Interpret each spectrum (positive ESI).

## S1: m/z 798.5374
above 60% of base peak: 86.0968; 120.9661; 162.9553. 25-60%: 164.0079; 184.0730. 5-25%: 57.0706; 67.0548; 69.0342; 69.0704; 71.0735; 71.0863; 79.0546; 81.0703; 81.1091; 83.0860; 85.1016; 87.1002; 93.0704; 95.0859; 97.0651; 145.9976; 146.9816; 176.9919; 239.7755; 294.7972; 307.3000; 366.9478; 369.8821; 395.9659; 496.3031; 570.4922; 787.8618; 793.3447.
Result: A weak lead: PE O-40:7, C45H78NO7P, [M+Na]+. This ion alone may not settle the call. Confidence 0.64. RT 8.3 min.

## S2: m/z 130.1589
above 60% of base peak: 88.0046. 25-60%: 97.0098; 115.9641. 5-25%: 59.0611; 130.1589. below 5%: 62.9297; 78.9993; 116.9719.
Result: Ion formula C8H20N+; adduct and structure open. This scan alone may not settle the call. Some main peaks are unassigned, so the spectrum may be mixed. RT 8.2 min.

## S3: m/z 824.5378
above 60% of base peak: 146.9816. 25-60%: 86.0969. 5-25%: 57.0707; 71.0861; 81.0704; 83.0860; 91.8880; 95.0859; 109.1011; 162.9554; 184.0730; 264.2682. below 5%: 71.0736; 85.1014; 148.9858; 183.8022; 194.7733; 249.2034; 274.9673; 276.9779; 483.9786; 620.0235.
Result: Small ions: 95.0859 C7H11+, 86.0969 C5H12N+, 83.0860 C6H11+. No formula scored well. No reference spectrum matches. RT 8.3 min.

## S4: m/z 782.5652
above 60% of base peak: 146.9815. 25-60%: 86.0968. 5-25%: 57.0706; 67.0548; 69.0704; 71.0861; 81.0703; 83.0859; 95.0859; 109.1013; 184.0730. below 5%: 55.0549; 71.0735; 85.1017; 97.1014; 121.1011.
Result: Ion C42H82NNaO8P+, likely [M+Na]+ of C42H82NO8P; structure open. Confidence 0.73. RT 8.2 min.

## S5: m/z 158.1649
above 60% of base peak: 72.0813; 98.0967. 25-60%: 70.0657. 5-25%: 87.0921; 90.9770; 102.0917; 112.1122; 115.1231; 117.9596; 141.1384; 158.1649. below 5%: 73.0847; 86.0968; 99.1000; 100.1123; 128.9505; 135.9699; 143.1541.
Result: Precursor loses NH3 to 141.1384. [M+H]+ of C8H19N3; best candidate, uncertain: 1,4,7-Triazacycloundecane, C1CCNCCNCCNC1. Confidence 0.50. RT 8.3 min.
Possible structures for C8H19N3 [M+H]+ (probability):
- 1,4,7-Triazacycloundecane, C1CCNCCNCCNC1: 0.50
- 1,4,8-triazacycloundecane, C1CNCCCNCCNC1: 0.05
- none of these: 0.45

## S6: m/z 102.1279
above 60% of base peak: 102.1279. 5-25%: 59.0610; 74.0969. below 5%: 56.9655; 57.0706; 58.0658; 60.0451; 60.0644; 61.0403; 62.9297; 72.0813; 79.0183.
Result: Precursor loses C2H4 to 74.0969. Ion formula C6H16N+; adduct and structure open. RT 8.3 min.

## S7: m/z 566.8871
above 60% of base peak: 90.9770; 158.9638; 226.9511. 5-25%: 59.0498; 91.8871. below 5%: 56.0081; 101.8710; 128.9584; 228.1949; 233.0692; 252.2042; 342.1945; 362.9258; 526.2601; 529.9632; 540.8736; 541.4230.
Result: Reads as inorganic or metal-containing ion. Confidence 0.80. RT 8.2 min.

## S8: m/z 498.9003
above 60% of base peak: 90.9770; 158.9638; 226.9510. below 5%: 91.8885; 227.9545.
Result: Likely salt cluster ion: C7H3O10F6Na6+. Confidence 0.96. RT 8.2 min.

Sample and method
Organism or sample type: Homo sapiens
MS platform: Q Exactive
Study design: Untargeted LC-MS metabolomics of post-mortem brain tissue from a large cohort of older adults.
Material: brain tissue
Project: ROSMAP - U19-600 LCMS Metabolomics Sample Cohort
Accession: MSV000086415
